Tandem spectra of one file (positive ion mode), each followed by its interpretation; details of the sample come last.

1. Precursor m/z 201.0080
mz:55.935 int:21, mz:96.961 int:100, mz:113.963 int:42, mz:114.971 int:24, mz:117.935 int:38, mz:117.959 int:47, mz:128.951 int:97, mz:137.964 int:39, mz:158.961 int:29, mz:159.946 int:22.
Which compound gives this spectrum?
Reads as inorganic or metal-containing ion. (p = 0.80). tR 867 s.

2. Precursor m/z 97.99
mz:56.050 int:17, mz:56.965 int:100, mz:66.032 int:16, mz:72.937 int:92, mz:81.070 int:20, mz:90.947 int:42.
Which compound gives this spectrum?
Reads as inorganic or metal-containing ion. A better scan would help confirm this. (p = 0.70). tR 869 s.

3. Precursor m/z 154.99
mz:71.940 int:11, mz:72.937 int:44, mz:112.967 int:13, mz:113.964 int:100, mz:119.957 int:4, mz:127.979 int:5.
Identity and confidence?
Reads as inorganic or metal-containing ion. (p = 0.80). tR 862 s.

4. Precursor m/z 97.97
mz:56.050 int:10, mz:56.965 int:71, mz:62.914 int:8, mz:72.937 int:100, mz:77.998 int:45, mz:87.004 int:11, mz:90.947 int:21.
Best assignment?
Reads as inorganic or metal-containing ion. A better scan would help confirm this. (p = 0.74). tR 872 s.

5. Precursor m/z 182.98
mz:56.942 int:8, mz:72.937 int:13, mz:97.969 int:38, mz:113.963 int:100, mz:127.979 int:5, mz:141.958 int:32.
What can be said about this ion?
Reads as inorganic or metal-containing ion. (p = 0.80). tR 872 s.

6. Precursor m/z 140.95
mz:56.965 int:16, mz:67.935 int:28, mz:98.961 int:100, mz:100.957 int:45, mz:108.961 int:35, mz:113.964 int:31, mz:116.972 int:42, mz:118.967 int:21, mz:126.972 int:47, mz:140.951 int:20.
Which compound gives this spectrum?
Reads as inorganic or metal-containing ion. (p = 0.80). tR 865 s.

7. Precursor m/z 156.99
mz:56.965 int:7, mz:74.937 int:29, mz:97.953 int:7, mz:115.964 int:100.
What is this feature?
Reads as inorganic or metal-containing ion. (p = 0.80). tR 862 s.

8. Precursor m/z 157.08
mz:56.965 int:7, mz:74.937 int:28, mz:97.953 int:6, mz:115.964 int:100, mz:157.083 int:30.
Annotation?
Reads as inorganic or metal-containing ion. (p = 0.80). tR 862 s.

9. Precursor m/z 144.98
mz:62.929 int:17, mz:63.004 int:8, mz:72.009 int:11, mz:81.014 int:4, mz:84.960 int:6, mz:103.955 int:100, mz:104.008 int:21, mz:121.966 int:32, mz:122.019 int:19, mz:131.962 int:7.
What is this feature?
Reads as inorganic or metal-containing ion. A better scan would help confirm this. (p = 0.71). tR 867 s.

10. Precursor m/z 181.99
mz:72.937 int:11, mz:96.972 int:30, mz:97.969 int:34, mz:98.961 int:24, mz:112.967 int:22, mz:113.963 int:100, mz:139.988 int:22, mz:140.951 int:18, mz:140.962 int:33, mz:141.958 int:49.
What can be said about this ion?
Reads as inorganic or metal-containing ion. (p = 0.80). tR 863 s.

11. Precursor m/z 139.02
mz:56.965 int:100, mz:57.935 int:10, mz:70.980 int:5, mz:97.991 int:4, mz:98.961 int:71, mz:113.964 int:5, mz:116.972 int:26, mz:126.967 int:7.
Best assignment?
Reads as inorganic or metal-containing ion. (p = 0.80). tR 862 s.

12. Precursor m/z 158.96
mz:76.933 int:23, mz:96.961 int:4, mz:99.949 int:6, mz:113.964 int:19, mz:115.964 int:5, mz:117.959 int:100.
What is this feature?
Reads as inorganic or metal-containing ion. (p = 0.80). tR 864 s.

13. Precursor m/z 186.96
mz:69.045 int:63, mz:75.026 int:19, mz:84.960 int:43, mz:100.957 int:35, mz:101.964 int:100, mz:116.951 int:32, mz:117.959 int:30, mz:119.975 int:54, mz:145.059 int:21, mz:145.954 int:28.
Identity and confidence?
Reads as inorganic or metal-containing ion. (p = 0.80). tR 866 s.

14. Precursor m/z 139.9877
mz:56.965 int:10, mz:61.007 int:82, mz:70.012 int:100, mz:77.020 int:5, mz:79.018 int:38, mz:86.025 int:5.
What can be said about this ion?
Reads as inorganic or metal-containing ion. A better scan would help confirm this. (p = 0.59). tR 868 s.

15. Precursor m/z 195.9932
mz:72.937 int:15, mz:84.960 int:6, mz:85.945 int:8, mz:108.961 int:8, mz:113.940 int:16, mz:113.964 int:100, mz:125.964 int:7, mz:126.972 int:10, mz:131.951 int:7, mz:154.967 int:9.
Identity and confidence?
Reads as inorganic or metal-containing ion. (p = 0.80). tR 865 s.

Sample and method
The study covers: Bacteria, Fungi
Instrument: Q Exactive Plus
Material: surface swab extract (ethanol) of wetted wood coupon
Method: reverse phase LC-MS/MS, Q Exactive Plus
Extract: ethanol swab extract
Data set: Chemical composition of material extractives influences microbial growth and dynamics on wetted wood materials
Keywords: metabolomics, built environment, wood
